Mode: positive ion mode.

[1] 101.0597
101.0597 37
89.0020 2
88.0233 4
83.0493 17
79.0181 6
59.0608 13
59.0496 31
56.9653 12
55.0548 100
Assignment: Likely 5-valerolactone, O=C1CCCCO1 or a close isomer (C5H8O2, [M+H]+). Class: Lactones. Elutes at 49 s.
Peak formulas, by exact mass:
  55.0548 C4H7+ loss of CH2O2
  59.0496 C3H7O+ loss of C2H2O
  83.0493 C5H7O+ loss of H2O
  101.0597 C5H9O2+ (precursor)
Ranked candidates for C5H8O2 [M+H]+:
  5-valerolactone, O=C1CCCCO1: 0.39
  Gamma-Valerolactone, CC1CCC(=O)O1: 0.04
  not listed: 0.57

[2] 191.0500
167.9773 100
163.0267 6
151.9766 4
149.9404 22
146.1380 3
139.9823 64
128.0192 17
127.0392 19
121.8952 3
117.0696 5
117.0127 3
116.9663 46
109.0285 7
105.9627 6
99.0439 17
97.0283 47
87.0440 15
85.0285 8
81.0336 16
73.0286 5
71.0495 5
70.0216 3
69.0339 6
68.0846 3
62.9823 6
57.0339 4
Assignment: Fragments with one fitting formula: 127.0392 C6H7O3+, 117.0696 C9H9+, 87.0440 C4H7O2+, 85.0285 C4H5O2+, 81.0336 C5H5O+, 73.0286 C3H5O2+, 69.0339 C4H5O+. Formula: undetermined. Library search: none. Elutes at 72 s.

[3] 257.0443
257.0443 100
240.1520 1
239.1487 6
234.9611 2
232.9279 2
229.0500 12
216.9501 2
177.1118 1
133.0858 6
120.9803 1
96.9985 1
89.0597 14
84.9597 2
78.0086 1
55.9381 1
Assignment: Best ion formula, uncertain: C14H9O5+. Elutes at 79 s.

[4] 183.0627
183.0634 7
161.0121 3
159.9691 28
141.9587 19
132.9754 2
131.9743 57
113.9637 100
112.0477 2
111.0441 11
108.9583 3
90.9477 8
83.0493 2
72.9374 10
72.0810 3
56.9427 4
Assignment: Best ion formula, uncertain: C7H12NaO4+. Some main peaks are unassigned, so the spectrum may be mixed. Elutes at 91 s.

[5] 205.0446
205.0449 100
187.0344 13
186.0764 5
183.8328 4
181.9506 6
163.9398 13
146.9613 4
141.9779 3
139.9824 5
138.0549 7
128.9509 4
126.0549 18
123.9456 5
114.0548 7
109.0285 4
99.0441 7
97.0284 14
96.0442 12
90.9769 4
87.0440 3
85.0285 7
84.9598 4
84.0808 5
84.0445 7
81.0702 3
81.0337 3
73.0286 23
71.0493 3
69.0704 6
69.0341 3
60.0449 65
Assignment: Mass differences fit H2O to 187.0344. Candidate ion formulas, none certain: C6H9N2O6+ (score 0.75, explains 65%). The first would be C6H8N2O6 as [M+H]+. Under C6H9N2O6+: fragment formulas: 187.0344 C6H7N2O5+, 141.9779 C4NO5+, 114.0548 C5H8NO2+, 99.0441 C5H7O2+, 97.0284 C5H5O2+, 96.0442 C5H6NO+, 87.0440 C4H7O2+, 85.0285 C4H5O2+, 84.0445 C4H6NO+, 81.0337 C5H5O+, 73.0286 C3H5O2+, 71.0493 C4H7O+, 69.0704 C5H9+, 69.0341 C4H5O+, 60.0449 C2H6NO+. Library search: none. Elutes at 92 s.

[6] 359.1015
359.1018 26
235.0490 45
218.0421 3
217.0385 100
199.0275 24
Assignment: Candidate ion formulas, none certain: C13H19N4O6S+ (score 0.24, explains 100%). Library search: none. Elutes at 93 s.

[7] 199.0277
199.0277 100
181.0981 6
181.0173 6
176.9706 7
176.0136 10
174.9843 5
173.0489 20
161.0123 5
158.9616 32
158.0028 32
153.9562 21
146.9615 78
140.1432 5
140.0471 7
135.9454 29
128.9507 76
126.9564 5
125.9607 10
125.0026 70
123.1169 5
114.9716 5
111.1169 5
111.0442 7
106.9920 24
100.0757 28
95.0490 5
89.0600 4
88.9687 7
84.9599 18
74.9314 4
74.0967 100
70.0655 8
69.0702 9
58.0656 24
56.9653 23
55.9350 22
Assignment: Fragments with one fitting formula: 111.0442 C6H7O2+. Formula: undetermined. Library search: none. Elutes at 94 s.

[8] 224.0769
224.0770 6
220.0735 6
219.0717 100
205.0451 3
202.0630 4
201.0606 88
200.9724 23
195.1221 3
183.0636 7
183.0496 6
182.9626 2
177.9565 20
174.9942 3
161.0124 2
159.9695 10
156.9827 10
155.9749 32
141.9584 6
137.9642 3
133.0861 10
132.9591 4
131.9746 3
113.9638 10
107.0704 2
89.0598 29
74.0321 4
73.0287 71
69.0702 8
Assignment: Fragments with one fitting formula: 89.0598 C4H9O2+, 73.0287 C3H5O2+. Formula: undetermined. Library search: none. Elutes at 95 s.

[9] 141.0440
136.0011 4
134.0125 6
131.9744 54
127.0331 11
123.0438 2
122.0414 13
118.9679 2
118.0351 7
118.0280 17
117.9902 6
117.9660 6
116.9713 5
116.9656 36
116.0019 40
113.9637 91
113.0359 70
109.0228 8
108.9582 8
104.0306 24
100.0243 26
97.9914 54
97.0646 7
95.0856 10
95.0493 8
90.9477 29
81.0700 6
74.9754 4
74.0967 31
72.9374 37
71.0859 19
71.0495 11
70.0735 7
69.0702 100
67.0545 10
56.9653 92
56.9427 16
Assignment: Fragments with one fitting formula: 95.0493 C6H7O+, 71.0495 C4H7O+, 67.0545 C5H7+. Formula: undetermined. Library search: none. Elutes at 95 s.

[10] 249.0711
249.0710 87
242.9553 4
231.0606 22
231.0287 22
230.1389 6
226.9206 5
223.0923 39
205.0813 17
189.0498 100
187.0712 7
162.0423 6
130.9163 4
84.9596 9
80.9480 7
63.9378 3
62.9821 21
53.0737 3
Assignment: Mass differences fit H2O to 231.0606, CO2 to 205.0813, C2H4O2 to 189.0498. Formula: undetermined. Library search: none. Elutes at 100 s.

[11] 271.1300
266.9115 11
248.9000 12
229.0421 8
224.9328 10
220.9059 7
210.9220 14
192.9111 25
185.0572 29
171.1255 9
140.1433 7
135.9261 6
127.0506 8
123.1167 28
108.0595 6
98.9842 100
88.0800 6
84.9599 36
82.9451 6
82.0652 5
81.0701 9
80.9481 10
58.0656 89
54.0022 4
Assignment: Best ion formula, uncertain: C12H19N2O5+. A better scan would help confirm this. Some main peaks are unassigned, so the spectrum may be mixed. Elutes at 101 s.

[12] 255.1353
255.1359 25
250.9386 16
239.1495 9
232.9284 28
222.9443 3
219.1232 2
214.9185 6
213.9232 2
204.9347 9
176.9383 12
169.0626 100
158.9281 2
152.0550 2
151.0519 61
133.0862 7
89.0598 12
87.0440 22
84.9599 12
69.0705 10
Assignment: Best ion formula, uncertain: C12H19N2O4+. The call may need more than this one scan. Some main peaks are unassigned, so the spectrum may be mixed. Elutes at 107 s.

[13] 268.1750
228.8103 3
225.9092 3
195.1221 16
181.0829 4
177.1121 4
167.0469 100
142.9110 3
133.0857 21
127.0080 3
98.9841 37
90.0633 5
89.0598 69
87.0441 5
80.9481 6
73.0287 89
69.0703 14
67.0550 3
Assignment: Best ion formula, uncertain: C11H26NO6+. The call may need more than this one scan. Elutes at 109 s.
Peak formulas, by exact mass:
  69.0703 C5H9+
  73.0287 C3H5O2+
  87.0441 C4H7O2+
  89.0598 C4H9O2+
  133.0857 C6H13O3+
  177.1121 C8H17O4+ loss of C3H9NO2
  195.1221 C8H19O5+ loss of C3H7NO

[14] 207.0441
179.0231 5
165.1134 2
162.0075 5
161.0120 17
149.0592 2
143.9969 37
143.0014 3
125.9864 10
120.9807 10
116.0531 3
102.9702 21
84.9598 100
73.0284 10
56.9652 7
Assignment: Reads as inorganic or metal-containing ion. Elutes at 122 s.

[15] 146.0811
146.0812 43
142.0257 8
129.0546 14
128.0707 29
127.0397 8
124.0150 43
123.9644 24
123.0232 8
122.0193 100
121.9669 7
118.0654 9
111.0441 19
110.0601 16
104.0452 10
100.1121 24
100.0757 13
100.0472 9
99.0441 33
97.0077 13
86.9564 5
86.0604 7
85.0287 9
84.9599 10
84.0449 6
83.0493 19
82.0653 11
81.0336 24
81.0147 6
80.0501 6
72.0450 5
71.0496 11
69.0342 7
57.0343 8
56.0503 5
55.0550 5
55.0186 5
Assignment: Ion C6H12NO3+, likely [M+H]+ of C6H11NO3; structure open. Elutes at 123 s.

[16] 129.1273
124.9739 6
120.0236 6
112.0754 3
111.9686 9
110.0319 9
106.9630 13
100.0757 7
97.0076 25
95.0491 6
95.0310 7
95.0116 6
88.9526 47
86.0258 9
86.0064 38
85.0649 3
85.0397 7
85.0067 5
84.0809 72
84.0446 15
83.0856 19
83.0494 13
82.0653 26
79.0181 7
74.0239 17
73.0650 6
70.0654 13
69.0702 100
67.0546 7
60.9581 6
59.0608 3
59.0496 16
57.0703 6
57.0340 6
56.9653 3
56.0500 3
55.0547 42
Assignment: Mass differences fit C2H6O to 83.0856. Fragments with one fitting formula: 84.0809 C5H10N+, 83.0856 C6H11+, 73.0650 C4H9O+, 70.0654 C4H8N+, 69.0702 C5H9+, 59.0496 C3H7O+, 57.0703 C4H9+, 57.0340 C3H5O+, 55.0547 C4H7+. Formula: undetermined. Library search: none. Elutes at 127 s.

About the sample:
Source given for the study: environmental samples
MS platform: Q Exactive
Preparation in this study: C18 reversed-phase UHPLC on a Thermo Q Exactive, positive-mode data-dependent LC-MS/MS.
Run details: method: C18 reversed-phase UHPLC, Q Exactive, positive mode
Dataset: EMP 500 Metabolomics
MassIVE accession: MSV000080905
